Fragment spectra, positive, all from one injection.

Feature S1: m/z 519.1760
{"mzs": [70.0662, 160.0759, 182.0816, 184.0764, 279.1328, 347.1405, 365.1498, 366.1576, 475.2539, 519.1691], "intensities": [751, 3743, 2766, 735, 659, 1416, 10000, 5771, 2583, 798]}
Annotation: Ion formula probably C28H27N2O8+. tR 532 s.
Peaks: m/z 70.0662 C4H8N+; m/z 160.0759 C10H10NO+; m/z 182.0816 C9H12NO3+; m/z 184.0764 C12H10NO+; m/z 347.1405 C21H19N2O3+; m/z 365.1498 C21H21N2O4+; m/z 366.1576 C21H22N2O4+•

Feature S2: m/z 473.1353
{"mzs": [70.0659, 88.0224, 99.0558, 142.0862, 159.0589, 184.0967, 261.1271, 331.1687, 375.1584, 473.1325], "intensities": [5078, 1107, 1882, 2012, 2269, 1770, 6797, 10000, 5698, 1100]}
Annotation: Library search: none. Ranked ion formulas (unconfirmed): C16H30N2O10PS+, score 0.54. Under C16H30N2O10PS+: fragments: 375.1584 C16H27N2O6S+, 331.1687 C15H27N2O4S+, 261.1271 C11H21N2O3S+, 184.0967 C9H14NO3+, 159.0589 C6H11N2OS+, 142.0862 C7H12NO2+, 99.0558 C4H7N2O+, 88.0224 C3H6NS+, 70.0659 C4H8N+. tR 534 s.

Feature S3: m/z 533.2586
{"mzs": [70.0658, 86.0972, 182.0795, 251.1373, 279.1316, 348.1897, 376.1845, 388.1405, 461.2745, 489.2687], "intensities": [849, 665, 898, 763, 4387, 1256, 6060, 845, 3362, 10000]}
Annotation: Likely formula C24H38N4O8 ([M+Na]+, ion C24H38N4NaO8+). Another ion of the same compound would help confirm this. tR 509 s.
Peaks: m/z 70.0658 C4H8N+; m/z 86.0972 C5H12N+; m/z 182.0795 C7H13NNaO3+; m/z 251.1373 C11H20N2NaO3+; m/z 348.1897 C16H27N3NaO4+; m/z 376.1845 C17H27N3NaO5+; m/z 461.2745 C22H38N4NaO5+ (loss of C2O3); m/z 489.2687 C23H38N4NaO6+ (loss of CO2)

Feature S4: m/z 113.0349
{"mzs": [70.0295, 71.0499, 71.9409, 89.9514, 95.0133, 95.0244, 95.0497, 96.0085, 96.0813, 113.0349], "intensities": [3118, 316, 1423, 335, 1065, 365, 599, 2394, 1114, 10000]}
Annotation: Likely Uracil, O=c1cc[nH]c(=O)[nH]1 (C4H4N2O2, [M+H]+). tR 508 s.
Peaks: m/z 70.0295 C3H4NO+ (loss of HNCO); m/z 95.0244 C4H3N2O+ (loss of H2O); m/z 96.0085 C4H2NO2+ (loss of NH3); m/z 113.0349 precursor
Structure candidates for C4H4N2O2 [M+H]+, most likely first: Uracil, O=c1cc[nH]c(=O)[nH]1 0.82; other 0.18

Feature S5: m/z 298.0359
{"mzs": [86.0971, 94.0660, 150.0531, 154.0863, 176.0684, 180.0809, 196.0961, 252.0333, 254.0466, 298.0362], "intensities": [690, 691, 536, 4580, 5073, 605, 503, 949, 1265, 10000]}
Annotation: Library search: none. Ranked ion formulas (unconfirmed): C10H13NNaO6S+, score 0.18. Mass differences fit CO2 to 254.0466. Small ions: 86.0971 C5H12N+. tR 518 s.

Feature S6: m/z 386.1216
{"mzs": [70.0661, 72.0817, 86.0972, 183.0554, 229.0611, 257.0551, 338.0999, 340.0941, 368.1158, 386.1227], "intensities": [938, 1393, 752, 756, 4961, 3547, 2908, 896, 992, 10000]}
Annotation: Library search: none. No formula scored well. Small ions: 86.0972 C5H12N+. tR 533 s.

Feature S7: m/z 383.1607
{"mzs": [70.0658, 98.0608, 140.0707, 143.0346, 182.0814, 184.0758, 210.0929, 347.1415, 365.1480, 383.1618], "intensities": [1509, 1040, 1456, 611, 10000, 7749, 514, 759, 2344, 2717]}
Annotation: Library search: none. No formula scored well. Small ions: 143.0346 C6H7O4+, 140.0707 C7H10NO2+, 98.0608 C5H8NO+, 70.0658 C4H8N+. tR 516 s.

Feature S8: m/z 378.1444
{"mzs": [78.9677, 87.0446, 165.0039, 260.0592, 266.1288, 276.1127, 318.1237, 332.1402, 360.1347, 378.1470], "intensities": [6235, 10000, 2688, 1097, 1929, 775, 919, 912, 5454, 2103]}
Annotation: Ion formula probably C21H20N3O4+. tR 527 s.
Peaks: m/z 87.0446 C4H7O2+; m/z 266.1288 C16H16N3O+; m/z 318.1237 C19H16N3O2+ (loss of C2H4O2); m/z 332.1402 C20H18N3O2+ (loss of CH2O2); m/z 360.1347 C21H18N3O3+ (loss of H2O); m/z 378.1470 precursor

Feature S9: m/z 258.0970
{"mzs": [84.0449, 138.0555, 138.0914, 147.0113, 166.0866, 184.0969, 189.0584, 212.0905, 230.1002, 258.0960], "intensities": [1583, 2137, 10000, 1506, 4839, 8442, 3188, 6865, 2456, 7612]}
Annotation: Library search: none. No formula scored well. Mass differences fit C2H2O3 to 184.0969. Small ions: 138.0914 C8H12NO+, 138.0555 C7H8NO2+, 84.0449 C4H6NO+. tR 515 s.

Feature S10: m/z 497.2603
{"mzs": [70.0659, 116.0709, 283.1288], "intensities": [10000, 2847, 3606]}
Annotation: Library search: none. Ranked ion formulas (unconfirmed): C23H37N4O8+, score 0.28. Small ions: 116.0709 C5H10NO2+, 70.0659 C4H8N+. tR 527 s.

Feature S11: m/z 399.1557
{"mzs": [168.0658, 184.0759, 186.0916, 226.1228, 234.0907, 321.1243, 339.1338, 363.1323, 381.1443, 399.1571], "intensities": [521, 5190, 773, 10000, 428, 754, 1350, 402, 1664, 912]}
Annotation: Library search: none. Ranked ion formulas (unconfirmed): C21H23N2O6+, score 0.53. The first would be C21H22N2O6 as [M+H]+. Under C21H23N2O6+: fragment formulas: 381.1443 C21H21N2O5+, 339.1338 C19H19N2O4+, 321.1243 C19H17N2O3+, 226.1228 C15H16NO+, 186.0916 C12H12NO+, 184.0759 C12H10NO+, 168.0658 C8H10NO3+. tR 510 s.

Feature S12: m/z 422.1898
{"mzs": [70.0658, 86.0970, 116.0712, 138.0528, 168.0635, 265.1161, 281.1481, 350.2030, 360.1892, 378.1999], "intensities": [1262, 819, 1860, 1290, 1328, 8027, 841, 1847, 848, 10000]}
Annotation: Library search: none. Ranked ion formulas (unconfirmed): C18H29N3NaO7+, score 0.49. Small ions: 116.0712 C5H10NO2+, 86.0970 C5H12N+, 70.0658 C4H8N+. tR 529 s.

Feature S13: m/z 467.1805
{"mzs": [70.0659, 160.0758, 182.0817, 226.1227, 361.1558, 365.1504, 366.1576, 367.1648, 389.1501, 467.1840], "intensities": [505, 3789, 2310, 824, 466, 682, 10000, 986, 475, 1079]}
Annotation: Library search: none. Ranked ion formulas (unconfirmed): C25H27N2O7+, score 0.26; C17H31N4O9S+, score 0.11. tR 531 s.

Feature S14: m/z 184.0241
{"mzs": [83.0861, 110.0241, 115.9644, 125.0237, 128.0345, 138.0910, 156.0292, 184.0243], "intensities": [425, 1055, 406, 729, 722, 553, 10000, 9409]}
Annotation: Ion formula probably C7H6NO5+. This spectrum alone may not be enough to confirm it. tR 508 s.
Peaks: m/z 110.0241 C5H4NO2+ (loss of C2H2O3); m/z 125.0237 C6H5O3+ (loss of CHNO2); m/z 128.0345 C5H6NO3+ (loss of C2O2); m/z 156.0292 C6H6NO4+ (loss of CO); m/z 184.0243 precursor
Structure candidates for C7H5NO5 [M+H]+, most likely first: Chelidamic acid, O=C(O)c1cc(=O)cc(C(=O)O)[nH]1 0.17; 6-formyloxy-4-oxo-1H-pyridine-2-carboxylic acid, O=COc1cc(=O)cc(C(=O)O)[nH]1 0.03; Enaminomycin A, NC1=C(C(=O)O)C(=O)C2OC2C1=O 0.03; other 0.77

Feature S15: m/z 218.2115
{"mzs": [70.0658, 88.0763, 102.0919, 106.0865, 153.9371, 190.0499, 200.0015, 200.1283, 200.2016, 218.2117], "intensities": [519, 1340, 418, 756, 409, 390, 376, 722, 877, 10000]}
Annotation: The ion is C12H28NO2+. This scan alone may not settle the call. tR 510 s.

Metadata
Mass spectrometer: Q Exactive
Run type: blank
Dataset: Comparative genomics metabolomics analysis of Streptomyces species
